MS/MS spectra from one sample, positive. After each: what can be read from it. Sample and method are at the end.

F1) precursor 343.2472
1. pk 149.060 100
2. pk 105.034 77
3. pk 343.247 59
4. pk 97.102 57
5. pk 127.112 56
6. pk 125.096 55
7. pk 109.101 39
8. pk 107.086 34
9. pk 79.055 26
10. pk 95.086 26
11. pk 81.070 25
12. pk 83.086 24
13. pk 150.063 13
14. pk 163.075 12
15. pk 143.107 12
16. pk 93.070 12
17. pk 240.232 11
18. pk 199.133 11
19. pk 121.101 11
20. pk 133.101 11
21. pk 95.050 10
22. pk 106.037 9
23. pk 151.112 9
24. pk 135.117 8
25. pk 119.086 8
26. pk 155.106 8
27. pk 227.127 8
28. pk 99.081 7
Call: Fragments: 149.060 C9H9O2+, 105.034 C7H5O+, 97.102 C7H13+. C19H35O5+; most likely C19H34O5 as [M+H]+. No structure assigned. Elutes at 301 s.

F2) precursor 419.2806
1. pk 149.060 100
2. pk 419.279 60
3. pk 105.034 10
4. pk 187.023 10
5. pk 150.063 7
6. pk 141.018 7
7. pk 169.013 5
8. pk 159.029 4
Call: Candidate ion formulas, none certain: C25H39O5+ (score 0.70, explains 83%). If C25H39O5+: fragment formulas: 149.060 C9H9O2+, 141.018 C6H5O4+, 105.034 C7H5O+. Elutes at 302 s.

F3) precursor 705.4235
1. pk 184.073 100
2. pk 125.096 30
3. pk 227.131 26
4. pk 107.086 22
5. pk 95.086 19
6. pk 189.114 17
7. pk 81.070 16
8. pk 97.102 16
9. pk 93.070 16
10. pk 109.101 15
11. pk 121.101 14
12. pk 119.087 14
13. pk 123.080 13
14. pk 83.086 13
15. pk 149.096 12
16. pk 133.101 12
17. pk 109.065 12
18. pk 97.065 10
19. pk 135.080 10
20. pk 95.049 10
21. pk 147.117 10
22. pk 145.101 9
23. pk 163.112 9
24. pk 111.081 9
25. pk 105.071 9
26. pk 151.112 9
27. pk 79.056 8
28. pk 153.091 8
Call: Fragments with one fitting formula: 107.086 C8H11+, 97.102 C7H13+, 95.086 C7H11+, 93.070 C7H9+, 81.070 C6H9+. Elutes at 302 s.

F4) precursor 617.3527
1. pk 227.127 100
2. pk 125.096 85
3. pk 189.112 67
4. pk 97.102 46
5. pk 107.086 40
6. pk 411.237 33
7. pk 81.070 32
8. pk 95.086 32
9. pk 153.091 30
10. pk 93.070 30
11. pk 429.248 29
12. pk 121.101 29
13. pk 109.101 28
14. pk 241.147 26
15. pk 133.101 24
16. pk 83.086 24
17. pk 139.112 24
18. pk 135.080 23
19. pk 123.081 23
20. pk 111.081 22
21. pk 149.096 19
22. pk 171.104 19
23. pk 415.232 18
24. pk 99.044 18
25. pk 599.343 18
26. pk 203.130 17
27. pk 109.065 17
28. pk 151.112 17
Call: Losses from the precursor: H2O to 599.343. Ion formula probably C31H53O12+. Elutes at 302 s.

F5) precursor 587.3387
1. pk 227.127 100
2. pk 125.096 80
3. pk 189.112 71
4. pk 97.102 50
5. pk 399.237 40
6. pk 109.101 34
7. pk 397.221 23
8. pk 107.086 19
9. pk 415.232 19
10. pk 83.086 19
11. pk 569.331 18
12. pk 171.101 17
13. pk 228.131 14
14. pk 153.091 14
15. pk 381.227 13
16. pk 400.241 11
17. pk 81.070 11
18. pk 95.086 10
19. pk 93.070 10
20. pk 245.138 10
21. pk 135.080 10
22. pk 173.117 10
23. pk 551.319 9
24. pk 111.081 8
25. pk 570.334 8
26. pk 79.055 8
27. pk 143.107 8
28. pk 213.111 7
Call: Losses from the precursor: H2O to 569.331. Peaks explained: 399.237 C21H35O7+, 397.221 C21H33O7+, 227.127 C12H19O4+, 189.112 C9H17O4+, 109.101 C8H13+, 97.102 C7H13+. Ion formula probably C30H51O11+. Elutes at 303 s.

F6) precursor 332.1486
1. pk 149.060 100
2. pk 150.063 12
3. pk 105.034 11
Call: Fragments: 149.060 C9H9O2+, 105.034 C7H5O+. Likely Diethylene glycol dibenzoate, O=C(OCCOCCOC(=O)c1ccccc1)c1ccccc1 (C18H18O5, [M+NH4]+). Class: Benzene and substituted derivatives. Elutes at 303 s.
Possible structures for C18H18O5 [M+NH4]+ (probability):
- Diethylene glycol dibenzoate, O=C(OCCOCCOC(=O)c1ccccc1)c1ccccc1, p=0.86
- something else, p=0.14

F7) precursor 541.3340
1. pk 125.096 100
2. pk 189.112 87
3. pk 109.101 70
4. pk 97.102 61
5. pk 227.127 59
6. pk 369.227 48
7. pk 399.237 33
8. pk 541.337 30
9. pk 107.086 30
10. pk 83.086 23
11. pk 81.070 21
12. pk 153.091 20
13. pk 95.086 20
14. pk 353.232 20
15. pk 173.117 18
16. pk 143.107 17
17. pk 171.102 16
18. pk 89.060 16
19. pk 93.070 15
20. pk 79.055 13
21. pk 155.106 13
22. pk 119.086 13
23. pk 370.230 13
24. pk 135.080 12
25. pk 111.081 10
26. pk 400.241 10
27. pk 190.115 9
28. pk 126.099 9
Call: Ion formula probably C27H50NaO9+. The call may need more than this one scan. Elutes at 304 s.
Possible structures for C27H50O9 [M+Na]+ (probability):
- CCCCCCCCC(CC(=O)O)OC(=O)CC(CCCCCCC)OC1OC(C)C(O)C(O)C1O (in silico), p=0.08
- CCCCCCCC(CC(=O)OC)OC(=O)CC(CCCCCCC)OC1OC(C)C(O)C(O)C1O (in silico), p=0.03
- something else, p=0.89

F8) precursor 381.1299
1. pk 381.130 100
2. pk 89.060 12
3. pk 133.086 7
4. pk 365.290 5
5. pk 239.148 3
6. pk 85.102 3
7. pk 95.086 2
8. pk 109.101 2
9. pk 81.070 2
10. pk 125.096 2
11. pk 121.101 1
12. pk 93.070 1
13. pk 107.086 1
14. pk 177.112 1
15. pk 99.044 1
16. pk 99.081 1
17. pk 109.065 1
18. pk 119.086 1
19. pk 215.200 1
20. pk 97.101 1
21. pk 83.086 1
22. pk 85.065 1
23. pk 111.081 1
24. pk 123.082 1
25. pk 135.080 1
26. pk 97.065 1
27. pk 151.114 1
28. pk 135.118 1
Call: Likely Triethylene glycol dibenzoate, O=C(OCCOCCOCCOC(=O)c1ccccc1)c1ccccc1 (C20H22O6, [M+Na]+). Another ion of the same compound would help confirm this. Elutes at 304 s.

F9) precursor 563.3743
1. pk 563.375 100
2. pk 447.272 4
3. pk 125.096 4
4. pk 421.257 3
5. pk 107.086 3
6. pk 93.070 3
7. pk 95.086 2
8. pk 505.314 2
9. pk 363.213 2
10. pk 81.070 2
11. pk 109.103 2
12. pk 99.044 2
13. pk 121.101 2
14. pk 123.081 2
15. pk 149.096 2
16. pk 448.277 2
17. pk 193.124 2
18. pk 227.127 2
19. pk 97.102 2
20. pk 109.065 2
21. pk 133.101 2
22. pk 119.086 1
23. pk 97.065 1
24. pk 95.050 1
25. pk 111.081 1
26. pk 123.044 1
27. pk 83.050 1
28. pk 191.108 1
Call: Ion formula probably C27H56NaO10+. Another ion of the same compound would help confirm this. Elutes at 304 s.

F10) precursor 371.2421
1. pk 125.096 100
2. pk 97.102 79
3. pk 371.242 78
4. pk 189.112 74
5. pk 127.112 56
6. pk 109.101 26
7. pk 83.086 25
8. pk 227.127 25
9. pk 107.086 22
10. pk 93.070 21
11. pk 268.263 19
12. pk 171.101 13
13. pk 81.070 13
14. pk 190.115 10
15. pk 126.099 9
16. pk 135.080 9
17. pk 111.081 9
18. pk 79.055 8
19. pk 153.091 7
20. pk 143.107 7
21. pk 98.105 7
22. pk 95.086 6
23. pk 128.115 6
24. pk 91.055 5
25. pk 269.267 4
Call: Fragment formulas: 189.112 C9H17O4+, 97.102 C7H13+. C20H35O6+; most likely C20H34O6 as [M+H]+. No structure assigned. Elutes at 304 s.

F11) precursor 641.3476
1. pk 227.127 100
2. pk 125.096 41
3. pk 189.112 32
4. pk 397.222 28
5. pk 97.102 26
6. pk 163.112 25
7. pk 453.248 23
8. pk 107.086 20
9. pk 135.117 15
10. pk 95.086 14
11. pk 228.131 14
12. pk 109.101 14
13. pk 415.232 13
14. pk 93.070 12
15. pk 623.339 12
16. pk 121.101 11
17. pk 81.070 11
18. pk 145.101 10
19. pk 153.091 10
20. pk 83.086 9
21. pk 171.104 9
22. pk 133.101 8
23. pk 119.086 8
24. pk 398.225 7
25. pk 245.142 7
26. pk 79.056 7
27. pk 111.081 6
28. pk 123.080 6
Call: Losses from the precursor: H2O to 623.339. Fragments with one fitting formula: 135.117 C10H15+, 109.101 C8H13+, 107.086 C8H11+, 97.102 C7H13+, 95.086 C7H11+. Elutes at 305 s.

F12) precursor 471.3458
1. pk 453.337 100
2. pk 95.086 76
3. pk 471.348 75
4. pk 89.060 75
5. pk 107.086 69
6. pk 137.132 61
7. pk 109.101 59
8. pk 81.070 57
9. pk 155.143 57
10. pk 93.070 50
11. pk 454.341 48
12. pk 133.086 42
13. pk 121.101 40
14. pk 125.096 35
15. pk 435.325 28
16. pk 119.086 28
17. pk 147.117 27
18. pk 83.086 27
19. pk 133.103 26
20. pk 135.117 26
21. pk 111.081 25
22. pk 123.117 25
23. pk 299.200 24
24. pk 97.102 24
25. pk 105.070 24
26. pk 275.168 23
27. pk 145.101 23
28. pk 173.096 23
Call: Losses from the precursor: H2O to 453.337, 2 H2O to 435.325. Fragment formulas: 453.337 C30H45O3+, 137.132 C10H17+, 107.086 C8H11+, 95.086 C7H11+. C30H47O4+; most likely C30H46O4 as [M+H]+. No structure assigned. Elutes at 305 s.

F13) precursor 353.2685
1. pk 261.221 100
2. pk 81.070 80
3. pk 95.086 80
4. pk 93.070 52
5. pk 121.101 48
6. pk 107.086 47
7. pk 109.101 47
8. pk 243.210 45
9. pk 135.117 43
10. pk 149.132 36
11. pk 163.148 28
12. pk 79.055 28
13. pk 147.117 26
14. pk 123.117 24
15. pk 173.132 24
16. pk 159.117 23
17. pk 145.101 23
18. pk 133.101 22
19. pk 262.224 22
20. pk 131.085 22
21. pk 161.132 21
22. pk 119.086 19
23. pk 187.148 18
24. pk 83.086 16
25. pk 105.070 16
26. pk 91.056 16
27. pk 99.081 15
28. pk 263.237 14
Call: Fragments: 261.221 C18H29O+, 95.086 C7H11+, 81.070 C6H9+. Tentatively the lipid MG 18:3 (C21H36O4, [M+H]+). Elutes at 305 s.

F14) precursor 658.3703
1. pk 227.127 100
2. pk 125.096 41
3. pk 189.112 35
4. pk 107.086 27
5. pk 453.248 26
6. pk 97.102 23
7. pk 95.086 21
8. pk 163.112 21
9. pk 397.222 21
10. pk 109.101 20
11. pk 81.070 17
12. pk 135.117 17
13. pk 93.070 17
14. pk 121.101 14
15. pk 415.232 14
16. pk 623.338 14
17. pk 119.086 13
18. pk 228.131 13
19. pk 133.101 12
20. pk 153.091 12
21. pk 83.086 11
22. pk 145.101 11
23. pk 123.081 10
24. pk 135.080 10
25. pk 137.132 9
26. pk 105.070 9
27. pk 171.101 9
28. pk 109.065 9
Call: Fragments with one fitting formula: 109.101 C8H13+, 107.086 C8H11+, 97.102 C7H13+, 95.086 C7H11+, 81.070 C6H9+. Elutes at 306 s.

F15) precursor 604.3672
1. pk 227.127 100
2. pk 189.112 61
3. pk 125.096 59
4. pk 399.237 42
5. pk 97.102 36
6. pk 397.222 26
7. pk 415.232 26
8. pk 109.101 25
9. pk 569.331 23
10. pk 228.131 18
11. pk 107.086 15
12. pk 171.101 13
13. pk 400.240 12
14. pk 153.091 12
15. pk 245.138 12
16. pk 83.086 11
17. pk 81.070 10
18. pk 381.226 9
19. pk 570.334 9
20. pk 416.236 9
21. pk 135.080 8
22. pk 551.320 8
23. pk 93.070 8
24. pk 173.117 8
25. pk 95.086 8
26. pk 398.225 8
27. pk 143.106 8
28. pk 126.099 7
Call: Losses from the precursor: H2O + NH3 to 569.331. Ion formula probably C30H54NO11+. Elutes at 306 s.

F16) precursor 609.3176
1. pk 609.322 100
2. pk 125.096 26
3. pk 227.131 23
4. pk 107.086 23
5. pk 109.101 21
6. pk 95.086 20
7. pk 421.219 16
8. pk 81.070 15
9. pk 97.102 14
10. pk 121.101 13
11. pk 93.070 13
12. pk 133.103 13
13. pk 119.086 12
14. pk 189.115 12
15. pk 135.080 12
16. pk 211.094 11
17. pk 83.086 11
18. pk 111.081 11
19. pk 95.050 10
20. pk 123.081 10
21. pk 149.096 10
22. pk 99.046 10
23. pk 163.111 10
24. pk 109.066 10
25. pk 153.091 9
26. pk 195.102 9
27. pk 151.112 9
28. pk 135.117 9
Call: Fragments with one fitting formula: 109.101 C8H13+, 107.086 C8H11+, 97.102 C7H13+, 95.086 C7H11+, 81.070 C6H9+. Elutes at 307 s.

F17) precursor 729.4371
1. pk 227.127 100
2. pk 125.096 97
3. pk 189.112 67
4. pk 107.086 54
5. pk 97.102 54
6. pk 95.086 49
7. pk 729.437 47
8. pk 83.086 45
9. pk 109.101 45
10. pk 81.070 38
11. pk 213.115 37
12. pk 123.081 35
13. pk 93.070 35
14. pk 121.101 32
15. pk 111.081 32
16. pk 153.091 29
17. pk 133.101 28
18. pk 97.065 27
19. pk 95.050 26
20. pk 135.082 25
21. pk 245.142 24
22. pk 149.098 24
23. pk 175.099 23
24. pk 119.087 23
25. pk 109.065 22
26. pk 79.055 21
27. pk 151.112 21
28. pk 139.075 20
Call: Fragments with one fitting formula: 109.101 C8H13+, 107.086 C8H11+, 97.102 C7H13+, 95.086 C7H11+, 83.086 C6H11+. Candidate ion formulas, none certain: C33H65N2O15+ (score 0.09, explains 96%). Elutes at 307 s.

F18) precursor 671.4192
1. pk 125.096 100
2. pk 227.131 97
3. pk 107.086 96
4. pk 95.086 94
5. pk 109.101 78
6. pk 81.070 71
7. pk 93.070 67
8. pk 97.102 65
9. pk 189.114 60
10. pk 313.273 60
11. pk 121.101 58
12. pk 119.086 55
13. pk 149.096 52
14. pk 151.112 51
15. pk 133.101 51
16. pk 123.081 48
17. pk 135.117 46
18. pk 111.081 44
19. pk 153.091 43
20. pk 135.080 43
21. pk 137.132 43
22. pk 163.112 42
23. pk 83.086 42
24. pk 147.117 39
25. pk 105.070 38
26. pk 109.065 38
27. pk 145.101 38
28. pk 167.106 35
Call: Fragments with one fitting formula: 109.101 C8H13+, 107.086 C8H11+, 95.086 C7H11+, 93.070 C7H9+, 81.070 C6H9+. Elutes at 308 s.

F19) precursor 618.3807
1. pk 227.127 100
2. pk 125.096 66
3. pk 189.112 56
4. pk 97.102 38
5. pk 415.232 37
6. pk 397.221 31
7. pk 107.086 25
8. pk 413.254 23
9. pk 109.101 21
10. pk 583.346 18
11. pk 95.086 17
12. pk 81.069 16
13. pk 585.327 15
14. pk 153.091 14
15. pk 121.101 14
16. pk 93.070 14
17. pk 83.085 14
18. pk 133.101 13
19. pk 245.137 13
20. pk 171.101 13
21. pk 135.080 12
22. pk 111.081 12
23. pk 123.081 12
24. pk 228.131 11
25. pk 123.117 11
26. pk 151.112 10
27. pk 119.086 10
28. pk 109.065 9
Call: Losses from the precursor: H2O + NH3 to 583.346. Assigned ions: 415.232 C21H35O8+, 227.127 C12H19O4+, 189.112 C9H17O4+, 97.102 C7H13+. Ion formula probably C31H56NO11+. Elutes at 308 s.

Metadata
Source given for the study: drinking fountain
Instrument: Q Exactive
Preparation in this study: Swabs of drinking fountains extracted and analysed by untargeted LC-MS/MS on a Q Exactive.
Setting: public drinking fountain
Material: drinking fountain swab
Title: Wide MS Course Human Habitat Group 5
